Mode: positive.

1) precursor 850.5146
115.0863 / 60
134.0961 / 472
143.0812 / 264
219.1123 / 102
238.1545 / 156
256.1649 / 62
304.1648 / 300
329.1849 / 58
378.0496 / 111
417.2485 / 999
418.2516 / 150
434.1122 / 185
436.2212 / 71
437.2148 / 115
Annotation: Ion C44H68N9O8+, likely [2M+NH4]+ of C22H32N4O4; structure open. Likely class: Carboxylic acids and derivatives. Another ion of the same compound would help confirm this. RT 278 s.
Peak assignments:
- 434.1122: C26H16N3O4+
- 329.1849: C19H25N2O3+
- 304.1648: C16H22N3O3+
- 256.1649: C12H22N3O3+
- 238.1545: C12H20N3O2+
- 219.1123: C12H15N2O2+
- 143.0812: C6H11N2O2+
- 134.0961: C9H12N+
- 115.0863: C5H11N2O+

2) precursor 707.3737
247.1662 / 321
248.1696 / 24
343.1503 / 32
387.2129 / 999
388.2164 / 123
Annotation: Formula candidates: C39H56NaO10+, score 0.27. RT 270 s.

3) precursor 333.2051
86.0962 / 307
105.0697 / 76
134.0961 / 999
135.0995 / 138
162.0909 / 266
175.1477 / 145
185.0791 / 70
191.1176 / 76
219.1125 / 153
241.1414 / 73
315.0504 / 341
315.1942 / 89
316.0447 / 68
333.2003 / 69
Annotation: By mass alone: 134.0961 C9H12N+, 105.0697 C8H9+, 86.0962 C5H12N+. RT 276 s.

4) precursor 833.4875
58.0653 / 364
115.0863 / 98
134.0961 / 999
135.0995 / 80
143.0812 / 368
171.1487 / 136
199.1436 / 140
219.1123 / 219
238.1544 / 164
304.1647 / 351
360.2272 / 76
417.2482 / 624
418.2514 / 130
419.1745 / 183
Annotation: Ion formula probably C44H65N8O8+. RT 277 s.
Peak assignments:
- 419.1745: C28H23N2O2+
- 360.2272: C20H30N3O3+
- 304.1647: C16H22N3O3+
- 238.1544: C12H20N3O2+
- 219.1123: C12H15N2O2+
- 199.1436: C10H19N2O2+
- 171.1487: C9H19N2O+
- 143.0812: C6H11N2O2+
- 134.0961: C9H12N+
- 115.0863: C5H11N2O+
- 58.0653: C3H8N+

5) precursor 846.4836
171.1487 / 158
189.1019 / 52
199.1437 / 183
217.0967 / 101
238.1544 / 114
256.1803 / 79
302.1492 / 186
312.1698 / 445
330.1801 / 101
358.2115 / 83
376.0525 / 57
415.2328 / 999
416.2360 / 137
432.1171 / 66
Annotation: [2M+NH4]+ of C22H30N4O4; probably Tentoxin, CC(C)CC1NC(=O)C(C)N(C)C(=O)CNC(=O)C(=Cc2ccccc2)N(C)C1=O or a near isomer. Another ion of the same compound would help confirm this. RT 274 s.
Peak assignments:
- 358.2115: C20H28N3O3+
- 330.1801: C18H24N3O3+
- 312.1698: C18H22N3O2+
- 302.1492: C16H20N3O3+
- 256.1803: C16H22N3+
- 238.1544: C12H20N3O2+
- 217.0967: C12H13N2O2+
- 199.1437: C10H19N2O2+
- 189.1019: C11H13N2O+
- 171.1487: C9H19N2O+

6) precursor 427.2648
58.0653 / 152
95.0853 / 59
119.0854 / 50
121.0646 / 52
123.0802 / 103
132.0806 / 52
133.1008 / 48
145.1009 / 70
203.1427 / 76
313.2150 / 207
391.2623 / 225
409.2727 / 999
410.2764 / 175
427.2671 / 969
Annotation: Ion formula probably C21H40NaO7+. Another ion of the same compound would help confirm this. RT 273 s.

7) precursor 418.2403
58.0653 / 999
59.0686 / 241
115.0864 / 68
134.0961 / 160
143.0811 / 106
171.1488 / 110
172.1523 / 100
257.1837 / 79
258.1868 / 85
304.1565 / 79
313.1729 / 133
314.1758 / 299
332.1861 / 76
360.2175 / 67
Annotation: By mass alone: 171.1488 C9H19N2O+, 143.0811 C6H11N2O2+, 134.0961 C9H12N+, 115.0864 C5H11N2O+, 58.0653 C3H8N+. RT 274 s.

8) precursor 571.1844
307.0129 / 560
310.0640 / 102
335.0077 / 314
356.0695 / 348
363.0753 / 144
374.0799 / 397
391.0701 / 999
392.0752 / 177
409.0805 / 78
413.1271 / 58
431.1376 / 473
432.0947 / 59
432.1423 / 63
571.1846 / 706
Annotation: Formula candidates: C27H31N4O8S+, score 0.36. RT 270 s.

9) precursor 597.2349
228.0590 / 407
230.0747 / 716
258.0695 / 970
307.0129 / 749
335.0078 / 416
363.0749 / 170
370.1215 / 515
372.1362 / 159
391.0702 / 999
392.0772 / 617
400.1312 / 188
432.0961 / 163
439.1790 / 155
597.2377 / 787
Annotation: No confident match or formula. RT 281 s.

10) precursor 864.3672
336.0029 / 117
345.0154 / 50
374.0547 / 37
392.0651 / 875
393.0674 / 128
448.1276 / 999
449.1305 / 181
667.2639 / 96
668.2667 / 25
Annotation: Ion formula probably C48H54N3O12+. Another ion of the same compound would help confirm this. RT 277 s.
Peak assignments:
- 667.2639: C38H39N2O9+ (loss of C10H15NO3)
- 448.1276: C27H18N3O4+

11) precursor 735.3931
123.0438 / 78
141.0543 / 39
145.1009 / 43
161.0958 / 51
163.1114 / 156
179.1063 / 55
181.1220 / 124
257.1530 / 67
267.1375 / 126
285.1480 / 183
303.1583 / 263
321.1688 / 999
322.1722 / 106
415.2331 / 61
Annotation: Formula candidates: C39H59O13+, score 0.79. If right, neutral C39H58O13, [M+H]+. If C39H59O13+: peaks explained: 415.2331 C21H35O8+, 321.1688 C18H25O5+, 303.1583 C18H23O4+, 285.1480 C18H21O3+, 267.1375 C18H19O2+, 257.1530 C17H21O2+, 181.1220 C11H17O2+, 179.1063 C11H15O2+, 163.1114 C11H15O+, 161.0958 C11H13O+, 145.1009 C11H13+, 123.0438 C7H7O2+. RT 274 s.

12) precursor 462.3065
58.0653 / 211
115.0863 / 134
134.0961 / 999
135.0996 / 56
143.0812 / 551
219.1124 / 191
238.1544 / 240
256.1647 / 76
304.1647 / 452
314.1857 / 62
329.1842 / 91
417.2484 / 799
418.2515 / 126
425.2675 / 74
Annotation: Losses from the precursor: C2H7N to 417.2484. By mass alone: 143.0812 C6H11N2O2+, 134.0961 C9H12N+, 115.0863 C5H11N2O+, 58.0653 C3H8N+. Formula candidates: C24H40N5O4+, score 0.34. RT 277 s.

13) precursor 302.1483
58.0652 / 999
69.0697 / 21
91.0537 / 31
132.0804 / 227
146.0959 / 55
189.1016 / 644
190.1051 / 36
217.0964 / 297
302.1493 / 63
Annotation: Ion C16H20N3O3+, likely [M+H]+ of C16H19N3O3; structure open. RT 275 s.
Peak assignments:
- 302.1493: C16H20N3O3+ (precursor)
- 217.0964: C12H13N2O2+ (loss of C4H7NO)
- 189.1016: C11H13N2O+ (loss of C5H7NO2)
- 146.0959: C10H12N+ (loss of C6H8N2O3)
- 132.0804: C9H10N+ (loss of C7H10N2O3)
- 58.0652: C3H8N+
Structure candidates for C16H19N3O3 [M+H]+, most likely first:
- CC1C(=O)N(C)C(=Cc2ccccc2)C(=O)NCC(=O)N1C (in silico) (0.15)
- something else (0.85)

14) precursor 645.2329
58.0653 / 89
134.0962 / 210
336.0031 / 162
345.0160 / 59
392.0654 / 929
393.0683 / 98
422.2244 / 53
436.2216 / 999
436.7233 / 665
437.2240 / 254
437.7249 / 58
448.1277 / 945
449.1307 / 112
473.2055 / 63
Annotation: Ion formula probably C33H39O13+. The selected precursor is its M+2 isotope peak. RT 280 s.

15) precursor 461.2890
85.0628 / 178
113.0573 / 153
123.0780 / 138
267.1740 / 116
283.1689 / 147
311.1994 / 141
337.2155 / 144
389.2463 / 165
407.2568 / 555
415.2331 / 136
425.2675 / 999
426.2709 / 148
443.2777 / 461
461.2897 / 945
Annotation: Ion C27H41O6+, likely [M+H]+ of C27H40O6; structure open. RT 268 s.
Peak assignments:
- 461.2897: C27H41O6+ (precursor)
- 443.2777: C27H39O5+ (loss of H2O)
- 425.2675: C27H37O4+ (loss of 2 H2O)
- 407.2568: C27H35O3+ (loss of 3 H2O)
- 389.2463: C27H33O2+ (loss of H8O4)
- 311.1994: C21H27O2+ (loss of C6H14O4)
- 283.1689: C19H23O2+ (loss of C8H18O4)
- 267.1740: C19H23O+ (loss of C8H18O5)

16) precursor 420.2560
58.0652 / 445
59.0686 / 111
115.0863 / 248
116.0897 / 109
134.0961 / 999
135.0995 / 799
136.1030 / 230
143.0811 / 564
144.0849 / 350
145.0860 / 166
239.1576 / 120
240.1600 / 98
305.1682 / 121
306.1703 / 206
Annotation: By mass alone: 143.0811 C6H11N2O2+, 134.0961 C9H12N+, 115.0863 C5H11N2O+, 58.0652 C3H8N+. RT 277 s.

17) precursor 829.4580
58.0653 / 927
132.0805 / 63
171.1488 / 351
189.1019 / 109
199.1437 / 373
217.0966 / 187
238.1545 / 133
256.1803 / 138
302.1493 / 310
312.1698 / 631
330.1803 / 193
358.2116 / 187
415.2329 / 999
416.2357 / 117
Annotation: Ion formula probably C44H61N8O8+. RT 274 s.
Peak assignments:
- 358.2116: C20H28N3O3+
- 330.1803: C18H24N3O3+
- 312.1698: C18H22N3O2+
- 302.1493: C16H20N3O3+
- 256.1803: C16H22N3+
- 238.1545: C12H20N3O2+
- 217.0966: C12H13N2O2+
- 199.1437: C10H19N2O2+
- 189.1019: C11H13N2O+
- 171.1488: C9H19N2O+
- 132.0805: C9H10N+
- 58.0653: C3H8N+

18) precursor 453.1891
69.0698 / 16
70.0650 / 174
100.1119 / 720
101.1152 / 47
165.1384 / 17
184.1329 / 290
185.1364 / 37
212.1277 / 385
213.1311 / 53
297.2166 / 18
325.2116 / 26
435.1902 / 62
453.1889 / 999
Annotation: Formula candidates: C18H33N2O9S+, score 0.70. If C18H33N2O9S+: fragment formulas: 212.1277 C11H18NO3+, 184.1329 C10H18NO2+, 100.1119 C6H14N+, 70.0650 C4H8N+. RT 274 s.

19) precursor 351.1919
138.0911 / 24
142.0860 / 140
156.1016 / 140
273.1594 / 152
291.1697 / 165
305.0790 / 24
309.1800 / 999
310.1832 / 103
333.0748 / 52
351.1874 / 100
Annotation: By mass alone: 156.1016 C8H14NO2+, 142.0860 C7H12NO2+. RT 265 s.

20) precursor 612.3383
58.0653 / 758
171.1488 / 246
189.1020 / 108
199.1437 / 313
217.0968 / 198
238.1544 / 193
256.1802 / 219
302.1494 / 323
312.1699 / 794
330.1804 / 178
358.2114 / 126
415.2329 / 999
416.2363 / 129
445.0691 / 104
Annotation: By mass alone: 171.1488 C9H19N2O+, 58.0653 C3H8N+. Formula candidates: C32H46N5O7+, score 0.08. RT 275 s.

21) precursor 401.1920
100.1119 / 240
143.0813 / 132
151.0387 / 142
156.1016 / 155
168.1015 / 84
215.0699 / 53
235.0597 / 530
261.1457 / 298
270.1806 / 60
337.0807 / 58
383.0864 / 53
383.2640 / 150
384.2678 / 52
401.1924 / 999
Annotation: Ion C21H30NaO6+, likely [M+Na]+ of C21H30O6; structure open. RT 268 s.
Peak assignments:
- 401.1924: C21H30NaO6+ (precursor)
- 261.1457: C14H22NaO3+ (loss of C7H8O3)
- 235.0597: C12H11O5+ (loss of C9H19NaO)
- 215.0699: C13H11O3+ (loss of C8H19NaO3)
- 151.0387: C8H7O3+
Structure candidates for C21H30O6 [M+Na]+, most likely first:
- C=CC1(C)C(C(C)(C)C(=O)O)CC(O)C2(C)OC3=C(CC12)C(=O)CC(C)O3 (0.13)
- CC1CC(=O)C2=C(O1)OC1(C)C(O)CC3C(C)(C)C(O)CC(=O)C3(C)C1C2 (0.03)
- something else (0.84)

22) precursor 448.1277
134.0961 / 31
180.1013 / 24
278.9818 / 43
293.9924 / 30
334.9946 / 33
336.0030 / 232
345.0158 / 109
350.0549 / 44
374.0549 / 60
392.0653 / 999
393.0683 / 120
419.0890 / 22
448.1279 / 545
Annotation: Likely metal adduct ion. RT 278 s.

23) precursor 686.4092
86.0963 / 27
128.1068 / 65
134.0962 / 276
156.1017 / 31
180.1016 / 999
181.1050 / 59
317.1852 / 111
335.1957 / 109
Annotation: Ion C36H56N5O8+, likely [2M+NH4]+ of C18H26N2O4; structure open. Likely class: Carboxylic acids and derivatives. Another ion of the same compound would help confirm this. RT 265 s.
Peak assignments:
- 335.1957: C18H27N2O4+
- 317.1852: C18H25N2O3+
- 180.1016: C10H14NO2+
- 134.0962: C9H12N+
- 128.1068: C7H14NO+

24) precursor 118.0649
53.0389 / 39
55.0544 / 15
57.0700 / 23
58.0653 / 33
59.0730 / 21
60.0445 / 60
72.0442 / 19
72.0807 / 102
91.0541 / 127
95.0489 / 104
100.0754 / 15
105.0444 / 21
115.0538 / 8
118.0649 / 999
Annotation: Ion formula probably C8H8N+. RT 266 s.

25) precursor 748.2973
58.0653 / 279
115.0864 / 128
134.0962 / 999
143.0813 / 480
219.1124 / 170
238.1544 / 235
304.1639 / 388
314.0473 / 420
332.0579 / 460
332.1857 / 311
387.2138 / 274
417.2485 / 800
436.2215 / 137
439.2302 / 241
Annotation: By mass alone: 143.0813 C6H11N2O2+, 134.0962 C9H12N+, 115.0864 C5H11N2O+, 58.0653 C3H8N+. RT 279 s.

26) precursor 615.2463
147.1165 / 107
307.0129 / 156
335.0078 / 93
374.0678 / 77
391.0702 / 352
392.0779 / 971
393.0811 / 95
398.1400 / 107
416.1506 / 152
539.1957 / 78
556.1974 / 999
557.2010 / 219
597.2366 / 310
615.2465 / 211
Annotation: Losses from the precursor: H2O to 597.2366. By mass alone: 147.1165 C11H15+. Formula candidates: C30H39N4O8S+, score 0.16; C38H35N2O6+, score 0.15. RT 270 s.

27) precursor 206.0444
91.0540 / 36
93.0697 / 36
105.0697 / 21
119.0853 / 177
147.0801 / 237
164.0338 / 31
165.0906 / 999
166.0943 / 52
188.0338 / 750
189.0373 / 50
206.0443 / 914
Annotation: Ion formula probably C10H8NO4+. RT 281 s.

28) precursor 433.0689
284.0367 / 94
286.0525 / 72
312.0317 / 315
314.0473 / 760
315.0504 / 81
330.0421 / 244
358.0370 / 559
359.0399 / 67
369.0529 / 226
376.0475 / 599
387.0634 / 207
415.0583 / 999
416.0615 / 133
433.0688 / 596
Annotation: Likely iron adduct ion: FeC18H21N2O7+. RT 268 s.

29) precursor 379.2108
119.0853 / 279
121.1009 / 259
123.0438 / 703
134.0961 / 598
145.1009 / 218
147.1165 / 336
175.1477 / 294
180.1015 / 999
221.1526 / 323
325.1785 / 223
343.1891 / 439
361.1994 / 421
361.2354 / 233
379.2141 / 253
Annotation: Ion C21H31O6+, likely [M+H]+ of C21H30O6; structure open. RT 267 s.
Peak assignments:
- 379.2141: C21H31O6+ (precursor)
- 361.1994: C21H29O5+ (loss of H2O)
- 343.1891: C21H27O4+ (loss of 2 H2O)
- 325.1785: C21H25O3+ (loss of 3 H2O)
- 221.1526: C14H21O2+ (loss of C7H10O4)
- 175.1477: C13H19+
- 147.1165: C11H15+
- 145.1009: C11H13+
- 123.0438: C7H7O2+
- 121.1009: C9H13+
- 119.0853: C9H11+

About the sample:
Sample origin: Alternaria
Instrument: Q Exactive
Run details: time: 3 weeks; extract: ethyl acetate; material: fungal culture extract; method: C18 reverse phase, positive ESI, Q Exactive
Data set: Chemical and Genetic Fungal Diversity
Accession: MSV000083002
